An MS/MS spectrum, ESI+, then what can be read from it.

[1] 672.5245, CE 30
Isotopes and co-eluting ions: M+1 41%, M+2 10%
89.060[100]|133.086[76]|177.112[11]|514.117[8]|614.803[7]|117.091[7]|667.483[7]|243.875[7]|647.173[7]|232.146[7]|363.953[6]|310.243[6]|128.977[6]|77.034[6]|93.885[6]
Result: Tentative composition C34H74NO11+. Confidence 0.65. Elutes at 2.2 min.
Peak formulas, by exact mass: 89.060 C4H9O2+ | 117.091 C6H13O2+ | 133.086 C6H13O3+ | 177.112 C8H17O4+
Candidates for C34H70O11 [M+NH4]+, with the chance of each: 0.07 CCCCCCCCCCCCCCOCCOCCOCCOCCOCCOCCOCCOCCOCCOCCO | 0.03 CCCCCCCOCCOCCOCCOCCOCCOCCOCCOCCOCCOCCOCCCCCCC | 0.03 CCCCCCCCOCCOCCOCCOCCOCCOCCOCCOCCOCCOCCOCCCCCC | 0.87 something else

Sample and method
Instrument: Thermo Q Exactive HF-X Orbitrap
This injection: run type: pooled QC; method: reversed phase C30, polarity switching; sec fraction: QC Pool; material: Blood (plasma); chromatography: Reversed phase; Thermo Accucore C30 (150 x 2.1 mm, 2.6 µm)
Data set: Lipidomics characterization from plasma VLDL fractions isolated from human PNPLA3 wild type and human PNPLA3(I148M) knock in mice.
